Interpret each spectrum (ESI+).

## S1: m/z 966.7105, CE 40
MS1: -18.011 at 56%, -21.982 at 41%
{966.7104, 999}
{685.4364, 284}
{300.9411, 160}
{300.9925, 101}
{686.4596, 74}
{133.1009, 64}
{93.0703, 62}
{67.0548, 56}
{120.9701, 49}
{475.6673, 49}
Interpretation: Small ions: 133.1009 C10H13+, 93.0703 C7H9+, 67.0548 C5H7+. Observed at 11.0 min.

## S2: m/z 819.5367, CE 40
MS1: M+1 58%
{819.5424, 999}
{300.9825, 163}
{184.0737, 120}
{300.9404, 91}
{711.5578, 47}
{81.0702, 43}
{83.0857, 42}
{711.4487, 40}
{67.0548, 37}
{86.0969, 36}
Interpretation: Small ions: 86.0969 C5H12N+, 83.0857 C6H11+, 81.0702 C6H9+, 67.0548 C5H7+. Observed at 10.9 min.

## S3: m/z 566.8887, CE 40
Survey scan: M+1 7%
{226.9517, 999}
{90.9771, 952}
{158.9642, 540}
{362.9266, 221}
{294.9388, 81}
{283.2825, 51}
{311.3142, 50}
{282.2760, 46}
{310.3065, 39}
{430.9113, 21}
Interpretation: Likely inorganic or metal-containing ion. (p = 0.80). Observed at 10.9 min.

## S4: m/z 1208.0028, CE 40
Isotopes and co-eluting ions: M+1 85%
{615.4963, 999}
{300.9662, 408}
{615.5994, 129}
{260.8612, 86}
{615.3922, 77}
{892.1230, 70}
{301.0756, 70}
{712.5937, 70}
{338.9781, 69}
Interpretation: Tentative composition C74H136NaO10+. Another ion of the same compound would help confirm this. Much of the strong signal is not assigned to this ion. Observed at 10.8 min.

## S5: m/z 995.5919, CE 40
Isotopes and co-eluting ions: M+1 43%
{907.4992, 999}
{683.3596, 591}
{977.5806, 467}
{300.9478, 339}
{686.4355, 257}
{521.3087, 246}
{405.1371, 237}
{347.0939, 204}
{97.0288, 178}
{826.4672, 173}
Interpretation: Small ions: 97.0288 C5H5O2+. Observed at 11.0 min.

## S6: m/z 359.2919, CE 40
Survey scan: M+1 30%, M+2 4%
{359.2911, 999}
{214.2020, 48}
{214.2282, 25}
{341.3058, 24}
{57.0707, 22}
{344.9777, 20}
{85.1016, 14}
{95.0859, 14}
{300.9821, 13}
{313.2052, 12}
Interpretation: Small ions: 95.0859 C7H11+, 85.1016 C6H13+, 57.0707 C4H9+. Observed at 11.0 min.

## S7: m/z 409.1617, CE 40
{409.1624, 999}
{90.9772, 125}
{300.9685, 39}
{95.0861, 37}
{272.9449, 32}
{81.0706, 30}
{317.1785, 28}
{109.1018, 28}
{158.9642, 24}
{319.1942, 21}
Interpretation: Small ions: 109.1018 C8H13+, 95.0861 C7H11+, 81.0706 C6H9+. The spectrum may be mixed. Observed at 10.9 min.

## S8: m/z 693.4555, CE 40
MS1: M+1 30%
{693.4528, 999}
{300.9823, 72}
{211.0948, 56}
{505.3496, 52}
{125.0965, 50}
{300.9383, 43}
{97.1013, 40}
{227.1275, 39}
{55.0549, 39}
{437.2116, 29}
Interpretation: Tentative composition C37H66NaO10+. (p = 0.69). Observed at 10.9 min.
Peaks: m/z 55.0549 C4H7+; m/z 97.1013 C7H13+; m/z 125.0965 C8H13O+; m/z 211.0948 C9H16NaO4+; m/z 227.1275 C12H19O4+; m/z 505.3496 C28H50NaO6+; m/z 693.4528 C37H66NaO10+ (precursor)

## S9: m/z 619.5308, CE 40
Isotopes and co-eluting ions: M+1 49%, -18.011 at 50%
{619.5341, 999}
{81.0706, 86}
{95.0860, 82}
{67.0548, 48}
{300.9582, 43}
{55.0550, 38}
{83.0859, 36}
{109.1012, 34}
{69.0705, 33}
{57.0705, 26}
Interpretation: Likely formula C39H70O5 ([M+H]+, ion C39H71O5+). (p = 0.79). Observed at 10.9 min.
Peaks: m/z 55.0550 C4H7+; m/z 57.0705 C4H9+; m/z 67.0548 C5H7+; m/z 69.0705 C5H9+; m/z 81.0706 C6H9+; m/z 83.0859 C6H11+; m/z 95.0860 C7H11+; m/z 109.1012 C8H13+; m/z 619.5341 C39H71O5+ (precursor)

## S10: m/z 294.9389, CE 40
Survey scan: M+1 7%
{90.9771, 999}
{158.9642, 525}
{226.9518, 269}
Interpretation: Likely inorganic or metal-containing ion. (p = 0.80). Observed at 10.9 min.

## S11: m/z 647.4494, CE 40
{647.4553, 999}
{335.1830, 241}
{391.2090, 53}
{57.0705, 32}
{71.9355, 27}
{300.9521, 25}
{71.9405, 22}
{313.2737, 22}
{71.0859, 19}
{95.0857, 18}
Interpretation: Small ions: 95.0857 C7H11+, 71.0859 C5H11+, 57.0705 C4H9+. Tentative formulas, best first: C36H64NaO8+, score 0.35. The spectrum may be mixed. Observed at 10.9 min.

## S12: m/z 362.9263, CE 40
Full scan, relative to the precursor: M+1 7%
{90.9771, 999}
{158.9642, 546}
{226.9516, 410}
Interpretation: Likely inorganic or metal-containing ion. (p = 0.80). Observed at 10.9 min.

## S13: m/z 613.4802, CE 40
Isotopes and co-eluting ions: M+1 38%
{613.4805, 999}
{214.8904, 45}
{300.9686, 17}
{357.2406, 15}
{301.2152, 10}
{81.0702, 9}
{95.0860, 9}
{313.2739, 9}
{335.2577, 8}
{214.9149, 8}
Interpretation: Small ions: 95.0860 C7H11+, 81.0702 C6H9+. Observed at 11.0 min.

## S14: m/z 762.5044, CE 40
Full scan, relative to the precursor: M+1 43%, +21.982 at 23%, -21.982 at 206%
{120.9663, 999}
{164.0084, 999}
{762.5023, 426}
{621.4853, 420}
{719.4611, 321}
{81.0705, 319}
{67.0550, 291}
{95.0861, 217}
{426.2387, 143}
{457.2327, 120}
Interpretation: Likely formula C41H74NO8P ([M+Na]+, ion C41H74NNaO8P+). (p = 0.88). Observed at 11.0 min.
Peaks: m/z 67.0550 C5H7+; m/z 81.0705 C6H9+; m/z 95.0861 C7H11+; m/z 164.0084 C2H8NNaO4P+; m/z 426.2387 C20H38NNaO5P+; m/z 457.2327 C21H39NaO7P+; m/z 621.4853 C39H66NaO4+; m/z 762.5023 C41H74NNaO8P+ (precursor)

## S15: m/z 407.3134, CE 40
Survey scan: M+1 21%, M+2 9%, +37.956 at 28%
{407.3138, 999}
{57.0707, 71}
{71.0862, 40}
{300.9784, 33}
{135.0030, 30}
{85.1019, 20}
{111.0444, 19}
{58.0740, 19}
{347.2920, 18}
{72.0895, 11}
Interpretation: Neutral losses: C2H4O2 to 347.2920. Small ions: 111.0444 C6H7O2+, 85.1019 C6H13+, 71.0862 C5H11+, 57.0707 C4H9+. Observed at 10.9 min.

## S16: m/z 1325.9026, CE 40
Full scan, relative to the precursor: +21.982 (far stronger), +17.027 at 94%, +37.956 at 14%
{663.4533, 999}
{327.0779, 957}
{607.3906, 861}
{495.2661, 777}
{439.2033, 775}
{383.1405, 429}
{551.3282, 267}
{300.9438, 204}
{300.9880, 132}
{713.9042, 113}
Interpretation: The ion is C84H127O8P2+. Class: Organic phosphoric acids and derivatives. Another ion of the same compound would help confirm this. (p = 0.91). Observed at 11.0 min.

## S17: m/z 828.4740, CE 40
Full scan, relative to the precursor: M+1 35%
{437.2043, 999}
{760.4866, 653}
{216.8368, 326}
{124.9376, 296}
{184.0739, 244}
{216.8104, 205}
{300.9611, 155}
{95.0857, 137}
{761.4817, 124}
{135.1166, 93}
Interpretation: Small ions: 135.1166 C10H15+, 95.0857 C7H11+. Observed at 10.9 min.

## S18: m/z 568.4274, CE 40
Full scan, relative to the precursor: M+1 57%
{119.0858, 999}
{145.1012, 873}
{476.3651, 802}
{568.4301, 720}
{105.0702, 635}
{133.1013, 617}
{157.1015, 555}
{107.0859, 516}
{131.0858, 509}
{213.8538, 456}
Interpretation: Small ions: 157.1015 C12H13+, 145.1012 C11H13+, 133.1013 C10H13+, 131.0858 C10H11+, 119.0858 C9H11+, 107.0859 C8H11+, 105.0702 C8H9+. Tentative formulas, best first: C36H59NO2P+, score 0.10. Observed at 10.9 min.

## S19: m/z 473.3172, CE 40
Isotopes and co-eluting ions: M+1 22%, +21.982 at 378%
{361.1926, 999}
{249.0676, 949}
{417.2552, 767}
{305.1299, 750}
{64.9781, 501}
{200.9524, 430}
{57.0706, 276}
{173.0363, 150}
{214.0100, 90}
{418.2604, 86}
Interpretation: Likely formula C29H45O3P ([M+H]+, ion C29H46O3P+). (p = 0.89). Observed at 10.9 min.
Candidates for C29H45O3P [M+H]+, with the chance of each: CC(C)(C)c1ccc(OP(C)(=O)Oc2ccc(C(C)(C)C)cc2C(C)(C)C)c(C(C)(C)C)c1 0.25; bis(2,4-ditert-butylphenyl) methyl phosphite, COP(Oc1ccc(C(C)(C)C)cc1C(C)(C)C)Oc1ccc(C(C)(C)C)cc1C(C)(C)C 0.14; Cc1cc(C(C)(C)C)c(OP(O)Oc2ccc(C(C)(C)C)cc2C(C)(C)C)c(C(C)(C)C)c1 0.11; none of these 0.50
Peaks: m/z 57.0706 C4H9+; m/z 173.0363 C7H10O3P+; m/z 249.0676 C13H14O3P+; m/z 305.1299 C17H22O3P+; m/z 361.1926 C21H30O3P+; m/z 417.2552 C25H38O3P+ (C4H8 lost)

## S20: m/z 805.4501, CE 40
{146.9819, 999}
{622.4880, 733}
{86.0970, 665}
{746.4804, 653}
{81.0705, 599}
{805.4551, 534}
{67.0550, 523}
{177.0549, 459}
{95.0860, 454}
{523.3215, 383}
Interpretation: Small ions: 95.0860 C7H11+, 86.0970 C5H12N+, 81.0705 C6H9+, 67.0550 C5H7+. The spectrum may be mixed. Observed at 10.9 min.

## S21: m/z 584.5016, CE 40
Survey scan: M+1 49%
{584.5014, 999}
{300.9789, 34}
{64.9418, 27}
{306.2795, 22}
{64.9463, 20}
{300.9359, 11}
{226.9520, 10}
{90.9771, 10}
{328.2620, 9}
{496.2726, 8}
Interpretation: Likely inorganic or metal-containing ion. This scan alone may not settle the call. (p = 0.78). Observed at 11.0 min.

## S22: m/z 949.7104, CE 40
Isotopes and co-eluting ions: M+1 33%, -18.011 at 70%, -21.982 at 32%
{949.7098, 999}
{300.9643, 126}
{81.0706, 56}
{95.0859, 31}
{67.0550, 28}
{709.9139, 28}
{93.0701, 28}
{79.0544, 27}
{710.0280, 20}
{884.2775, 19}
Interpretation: Small ions: 95.0859 C7H11+, 93.0701 C7H9+, 81.0706 C6H9+, 79.0544 C6H7+, 67.0550 C5H7+. Observed at 10.9 min.

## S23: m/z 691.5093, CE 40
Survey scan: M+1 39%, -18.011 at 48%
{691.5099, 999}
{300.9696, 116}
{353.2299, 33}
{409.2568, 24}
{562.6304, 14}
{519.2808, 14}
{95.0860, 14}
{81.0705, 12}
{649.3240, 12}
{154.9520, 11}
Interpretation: Small ions: 95.0860 C7H11+, 81.0705 C6H9+. Observed at 10.9 min.

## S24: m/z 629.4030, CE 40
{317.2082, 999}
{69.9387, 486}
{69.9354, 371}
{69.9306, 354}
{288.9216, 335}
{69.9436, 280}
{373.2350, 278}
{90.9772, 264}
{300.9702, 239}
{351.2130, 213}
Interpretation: Unassigned. The spectrum may be mixed. Observed at 10.9 min.

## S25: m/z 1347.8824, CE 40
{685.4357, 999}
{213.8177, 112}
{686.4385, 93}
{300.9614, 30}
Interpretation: Tentative composition C84H126NaO8P2+. Another ion of the same compound would help confirm this. Much of the strong signal is not assigned to this ion. Observed at 10.9 min.

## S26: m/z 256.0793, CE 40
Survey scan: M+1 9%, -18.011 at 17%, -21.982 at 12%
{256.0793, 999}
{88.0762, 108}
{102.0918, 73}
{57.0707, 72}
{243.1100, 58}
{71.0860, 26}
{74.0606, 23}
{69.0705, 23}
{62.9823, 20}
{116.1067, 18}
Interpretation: Small ions: 102.0918 C5H12NO+, 88.0762 C4H10NO+, 74.0606 C3H8NO+, 71.0860 C5H11+, 69.0705 C5H9+, 57.0707 C4H9+. Tentative formulas, best first: C9H15NNaO6+, score 0.44; C15H14NOS+, score 0.30. Observed at 10.9 min.

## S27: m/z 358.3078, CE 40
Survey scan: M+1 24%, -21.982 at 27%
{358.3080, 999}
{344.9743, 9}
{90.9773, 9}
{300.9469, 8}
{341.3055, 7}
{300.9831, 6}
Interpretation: The ion is C22H41NNaO+. Another ion of the same compound would help confirm this. Observed at 10.9 min.

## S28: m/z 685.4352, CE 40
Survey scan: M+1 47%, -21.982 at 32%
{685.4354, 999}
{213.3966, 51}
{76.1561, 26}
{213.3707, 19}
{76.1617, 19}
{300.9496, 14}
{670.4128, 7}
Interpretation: The ion is C42H63NaO4P+. Another ion of the same compound would help confirm this. Observed at 10.9 min.

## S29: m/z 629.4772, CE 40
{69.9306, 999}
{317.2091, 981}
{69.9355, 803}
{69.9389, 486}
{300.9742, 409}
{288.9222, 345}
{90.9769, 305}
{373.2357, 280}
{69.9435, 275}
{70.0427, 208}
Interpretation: The ion is C37H66NaO6+. This scan alone may not settle the call. The spectrum may be mixed. Observed at 11.0 min.

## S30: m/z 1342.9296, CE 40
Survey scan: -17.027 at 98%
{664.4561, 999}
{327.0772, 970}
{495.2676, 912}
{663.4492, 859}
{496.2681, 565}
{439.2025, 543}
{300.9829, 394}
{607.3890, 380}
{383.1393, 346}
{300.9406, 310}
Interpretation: The ion is C84H130NO8P2+. Another ion of the same compound would help confirm this. Observed at 11.0 min.

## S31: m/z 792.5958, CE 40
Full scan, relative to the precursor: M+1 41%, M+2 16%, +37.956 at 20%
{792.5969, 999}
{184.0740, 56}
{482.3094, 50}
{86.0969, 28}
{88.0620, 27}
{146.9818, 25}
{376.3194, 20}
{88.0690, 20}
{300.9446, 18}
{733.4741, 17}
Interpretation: Small ions: 86.0969 C5H12N+. Observed at 11.0 min.

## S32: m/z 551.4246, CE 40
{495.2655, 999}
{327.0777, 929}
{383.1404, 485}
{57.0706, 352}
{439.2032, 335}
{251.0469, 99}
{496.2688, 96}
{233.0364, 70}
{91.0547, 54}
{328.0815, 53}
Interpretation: Small ions: 91.0547 C7H7+, 57.0706 C4H9+. The spectrum may be mixed. Observed at 11.0 min.

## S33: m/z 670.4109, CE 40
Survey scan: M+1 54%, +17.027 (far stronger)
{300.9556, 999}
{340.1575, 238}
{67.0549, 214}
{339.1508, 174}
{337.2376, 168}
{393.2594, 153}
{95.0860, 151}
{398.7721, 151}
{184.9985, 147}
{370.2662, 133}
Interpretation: Small ions: 95.0860 C7H11+, 67.0549 C5H7+. Observed at 11.0 min.

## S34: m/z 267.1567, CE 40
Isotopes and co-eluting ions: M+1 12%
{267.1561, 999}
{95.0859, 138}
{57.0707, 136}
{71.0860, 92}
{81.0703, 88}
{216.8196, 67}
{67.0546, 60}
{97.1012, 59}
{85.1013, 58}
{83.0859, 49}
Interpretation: Small ions: 97.1012 C7H13+, 95.0859 C7H11+, 85.1013 C6H13+, 83.0859 C6H11+, 81.0703 C6H9+, 71.0860 C5H11+, 67.0546 C5H7+, 57.0707 C4H9+. Tentative formulas, best first: C13H24NaO4+, score 0.19. Observed at 10.9 min.

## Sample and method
Species: Triticum aestivum
Instrument: Thermo Q Exactive HF-X Orbitrap
Material: grain
Method: positive polarity, C18
Extract: 80% methanol
Strain: Zhengmai 7698
This injection: cultivar: ZM7698; sample source: wheat grains
Data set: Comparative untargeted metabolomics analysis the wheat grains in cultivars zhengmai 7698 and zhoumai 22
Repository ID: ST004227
